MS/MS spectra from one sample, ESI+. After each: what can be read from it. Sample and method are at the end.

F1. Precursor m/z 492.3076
86.0956	16
104.1067	18	C5H14NO+
105.1102	15
140.9926	10
184.0737	100	C5H15NO4P+
185.0755	11
285.2318	9
434.2206	9
490.2706	12
492.3112	77	precursor
Call: Best ion formula, uncertain: C24H47NO7P+. Estimated probability 0.55. tR 6.9 min.

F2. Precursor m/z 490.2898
104.1073	55	C5H14NO+
146.9806	12
184.0735	21
285.2436	10	C17H33O3+
431.2186	75	C19H37NaO7P+
432.2242	15
487.2797	24
487.3239	12
487.7849	15
490.2922	100	precursor
Call: A weak lead: LPC 14:0, C22H46NO7P, [M+Na]+. Estimated probability 0.53. tR 7.0 min.

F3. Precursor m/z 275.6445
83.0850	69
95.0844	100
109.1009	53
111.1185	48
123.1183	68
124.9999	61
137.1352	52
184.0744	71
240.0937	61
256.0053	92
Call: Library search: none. Formula: undetermined. tR 7.3 min.

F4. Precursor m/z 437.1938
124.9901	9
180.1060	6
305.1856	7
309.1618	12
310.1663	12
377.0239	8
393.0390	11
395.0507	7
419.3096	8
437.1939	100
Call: Best ion formula, uncertain: C24H30NaO6+. A better scan would help confirm this. tR 6.8 min.

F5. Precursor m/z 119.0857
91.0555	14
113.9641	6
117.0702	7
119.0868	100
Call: Composition C9H11+; not identified further. tR 6.9 min.

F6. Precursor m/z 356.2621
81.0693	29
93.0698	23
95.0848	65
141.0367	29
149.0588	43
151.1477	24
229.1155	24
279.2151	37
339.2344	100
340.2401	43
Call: Best ion formula, uncertain: C20H38NO2S+. A better scan would help confirm this. tR 7.3 min.

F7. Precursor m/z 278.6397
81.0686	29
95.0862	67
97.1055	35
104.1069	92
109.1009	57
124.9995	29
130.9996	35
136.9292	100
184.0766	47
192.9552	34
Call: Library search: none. Formula: undetermined. tR 7.3 min.

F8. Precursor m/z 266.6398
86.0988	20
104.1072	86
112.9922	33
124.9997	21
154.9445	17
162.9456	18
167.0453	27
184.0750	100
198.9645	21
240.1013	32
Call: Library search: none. Formula: undetermined. tR 7.3 min.

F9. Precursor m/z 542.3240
86.0969	4
125.0003	8	C2H6O4P+
184.0740	100	C5H15NO4P+
185.0762	6
542.3239	31	precursor
Call: Composition C28H49NO7P+; not identified further. Class: Glycerophospholipids. Estimated probability 1.00. tR 7.1 min.

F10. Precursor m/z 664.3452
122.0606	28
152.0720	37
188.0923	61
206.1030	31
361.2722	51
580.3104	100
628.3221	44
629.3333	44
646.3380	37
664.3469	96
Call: C31H55NO12P+; most likely C31H54NO12P as [M+H]+. No structure assigned. tR 7.4 min.

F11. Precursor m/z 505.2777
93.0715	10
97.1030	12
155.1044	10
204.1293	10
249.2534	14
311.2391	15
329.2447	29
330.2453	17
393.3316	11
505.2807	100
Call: Best ion formula, uncertain: C26H42NaO8+. tR 6.6 min.

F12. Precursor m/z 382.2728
81.0708	6	C6H9+
84.0808	6	C5H10N+
255.2700	6	C17H35O+
266.2841	40
267.2889	6
284.2964	100	C18H38NO+
285.3022	14
364.2627	12	C18H39NO4P+
365.2650	6
382.2714	67	precursor
Call: A weak lead: SPBP 18:0;O2, C18H40NO5P, [M+H]+. Estimated probability 0.61. tR 7.2 min.

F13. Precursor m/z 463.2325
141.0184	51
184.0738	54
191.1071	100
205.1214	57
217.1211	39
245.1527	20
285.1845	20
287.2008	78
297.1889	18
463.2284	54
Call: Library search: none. Formula: undetermined. Neutral losses: C6H8O6 to 287.2008. tR 6.4 min.

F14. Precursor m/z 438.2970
86.0974	4	C5H12N+
127.0015	4
166.0602	4
176.0596	4
184.0738	85	C5H15NO4P+
217.2088	4
304.1244	5
326.1382	5
366.2039	4	C16H33NO6P+
438.2966	100	precursor
Call: Best ion formula, uncertain: C21H45NO6P+. A better scan would help confirm this. Estimated probability 0.72. tR 7.0 min.

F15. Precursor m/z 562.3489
86.0966	8	C5H12N+
104.1075	46	C5H14NO+
125.0023	9
184.0741	100
526.3326	5
542.3273	59
543.3327	19
544.3370	44	C26H52NNaO7P+
545.3462	17
560.3386	12
Call: Composition C26H54NNaO8P+; not identified further. Class: Glycerophospholipids. Another ion of the same compound would help confirm this. Estimated probability 0.98. tR 6.6 min.

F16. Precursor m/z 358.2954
85.0288	36	C4H5O2+
94.0763	2
124.9924	3
133.1016	2	C10H13+
143.0008	5
159.0845	2
214.1448	3	C11H20NO3+
233.0412	4
300.2326	2
358.2965	100	precursor
Call: Best ion formula, uncertain: C20H40NO4+. Class: Fatty Acyls. Estimated probability 0.58. tR 6.8 min.

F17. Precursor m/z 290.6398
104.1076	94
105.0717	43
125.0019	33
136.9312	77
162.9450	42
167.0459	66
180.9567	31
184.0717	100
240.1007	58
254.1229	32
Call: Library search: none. Formula: undetermined. tR 7.3 min.

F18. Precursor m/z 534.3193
104.1067	49	C5H14NO+
124.9993	16	C2H6O4P+
131.0843	14
184.0737	69	C5H15NO4P+
185.0796	21
187.1497	10
214.1599	16	C15H20N+
215.1607	12
476.2264	13
534.3214	100	precursor
Call: A weak lead: PC 18:2, C26H48NO8P, [M+H]+. Estimated probability 0.56. tR 6.7 min.

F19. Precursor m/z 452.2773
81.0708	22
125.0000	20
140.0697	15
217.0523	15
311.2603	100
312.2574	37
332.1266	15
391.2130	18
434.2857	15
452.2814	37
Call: Best ion formula, uncertain: C21H43NO7P+. tR 7.3 min.

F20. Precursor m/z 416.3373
85.0294	49	C4H5O2+
119.0889	12
133.0652	98	C9H9O+
134.0681	9
145.0528	9
184.0775	16
201.0486	10
323.1620	10
395.1143	10
416.3381	100	precursor
Call: Best ion formula, uncertain: C23H46NO5+. Estimated probability 0.54. tR 7.4 min.

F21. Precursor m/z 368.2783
85.0279	45	C4H5O2+
95.0854	8	C7H11+
109.1004	5	C8H13+
123.1189	7
129.0735	6
133.0989	5
144.1019	5	C7H14NO2+
250.2542	12	C17H32N+
366.2648	10
368.2792	100	precursor
Call: Composition C21H38NO4+; not identified further. A better scan would help confirm this. Estimated probability 0.93. tR 6.6 min.

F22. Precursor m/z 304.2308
121.1020	17	C9H13+
135.1199	12
139.1118	12	C9H15O+
191.1822	20
192.1893	12
209.1898	29	C14H25O+
227.2042	36
287.2053	100	C16H31O2S+
288.2085	40
304.2282	32	precursor
Call: Best ion formula, uncertain: C16H34NO2S+. A better scan would help confirm this. Estimated probability 0.78. tR 6.6 min.

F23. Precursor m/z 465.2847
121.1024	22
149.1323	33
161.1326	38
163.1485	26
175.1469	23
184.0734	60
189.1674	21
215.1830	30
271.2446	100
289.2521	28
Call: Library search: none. Formula: undetermined. Neutral losses: C6H8O6 to 289.2521. Fragments with one fitting formula: 163.1485 C12H19+, 161.1326 C12H17+, 149.1323 C11H17+. tR 6.6 min.

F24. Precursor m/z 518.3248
86.0966	7	C5H12N+
104.1071	25	C5H14NO+
124.9997	7	C2H6O4P+
146.9831	5
184.0739	100	C5H15NO4P+
185.0750	7
311.2576	5	C19H35O3+
457.2345	5
516.3051	10
518.3257	68	precursor
Call: C26H49NO7P+; most likely C26H48NO7P as [M+H]+. No structure assigned. Class: Glycerophospholipids. Estimated probability 0.88. tR 7.2 min.

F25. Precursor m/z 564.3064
86.0960	7	C5H12N+
104.1073	75	C5H14NO+
146.9825	15	C2H5NaO4P+
184.0730	9
505.2342	68	C25H39NaO7P+
506.2365	19
561.2983	17
561.7975	7
562.3027	11
564.3060	100	precursor
Call: A weak lead: LPC 20:5, C28H48NO7P, [M+Na]+. Estimated probability 0.67. tR 7.2 min.

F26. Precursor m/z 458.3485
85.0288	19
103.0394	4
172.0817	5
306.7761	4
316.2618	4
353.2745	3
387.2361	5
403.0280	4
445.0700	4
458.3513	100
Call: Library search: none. Tentative formulas, best first: C25H48NO6+ (30% of fragment height). Fragments with one fitting formula: 103.0394 C4H7O3+, 85.0288 C4H5O2+. tR 6.7 min.

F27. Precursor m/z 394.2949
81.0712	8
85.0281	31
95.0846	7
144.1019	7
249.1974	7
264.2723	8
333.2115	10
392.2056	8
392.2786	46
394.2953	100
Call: Best ion formula, uncertain: C23H40NO4+. tR 7.0 min.

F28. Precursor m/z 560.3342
95.0867	6
104.1081	40	C5H14NO+
117.0708	6	C9H9+
124.9966	10
184.0741	100	C5H15NO4P+
542.3235	42	C28H49NO7P+
543.3341	16	C28H50NO7P+•
544.2853	7
544.3414	30
560.3354	7	precursor
Call: Likely the lipid LPC 20:4;O (C28H50NO8P, [M+H]+). Estimated probability 0.77. tR 6.6 min.

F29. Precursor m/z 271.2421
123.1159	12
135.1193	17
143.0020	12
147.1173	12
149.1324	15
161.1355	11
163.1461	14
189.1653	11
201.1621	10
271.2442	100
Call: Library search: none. Formula: undetermined. Fragments with one fitting formula: 149.1324 C11H17+, 147.1173 C11H15+. tR 6.6 min.

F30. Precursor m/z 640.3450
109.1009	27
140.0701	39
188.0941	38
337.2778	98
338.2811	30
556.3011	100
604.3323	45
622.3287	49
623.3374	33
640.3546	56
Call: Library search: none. Formula: undetermined. Fragments with one fitting formula: 109.1009 C8H13+. tR 7.4 min.

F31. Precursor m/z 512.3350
86.0964	6	C5H12N+
104.1071	42	C5H14NO+
124.9994	12	C2H6O4P+
184.0736	85	C5H15NO4P+
185.0765	5
258.1141	3
494.3313	3
509.3369	3
510.3414	3
512.3354	100	precursor
Call: A weak lead: LPC 16:0;O, C24H50NO8P, [M+H]+. Estimated probability 0.97. tR 7.2 min.

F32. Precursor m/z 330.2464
81.0705	16	C6H9+
95.0875	17
97.1012	21	C7H13+
193.1954	31	C14H25+
194.1976	15
217.1970	24
235.2082	13
313.2195	100	C18H33O2S+
314.2255	11
330.2492	17	precursor
Call: Best ion formula, uncertain: C18H36NO2S+. A better scan would help confirm this. Estimated probability 0.87. tR 7.0 min.

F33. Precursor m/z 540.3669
86.0964	3	C5H12N+
104.1079	22	C5H14NO+
125.0006	8	C2H6O4P+
184.0733	43	C5H15NO4P+
185.0749	4
186.0817	2
507.5013	3
522.3528	5
523.3611	2
540.3670	100	precursor
Call: C26H55NO8P+; most likely C26H54NO8P as [M+H]+. No structure assigned. Class: Glycerophospholipids. Estimated probability 0.87. tR 6.6 min.

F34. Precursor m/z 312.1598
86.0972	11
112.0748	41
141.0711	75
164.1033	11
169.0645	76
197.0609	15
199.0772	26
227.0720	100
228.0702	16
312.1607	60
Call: Composition C19H22NO3+; not identified further. A better scan would help confirm this. tR 7.3 min.

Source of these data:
Organism or sample type: Homo sapiens
Acquired on: maXis 4G
Preparation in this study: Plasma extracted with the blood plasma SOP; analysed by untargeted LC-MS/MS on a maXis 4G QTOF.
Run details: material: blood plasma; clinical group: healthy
Data set: Nobel twin study blood plasma
Keywords: blood, serum, twins, NAFLD, Cirrhosis
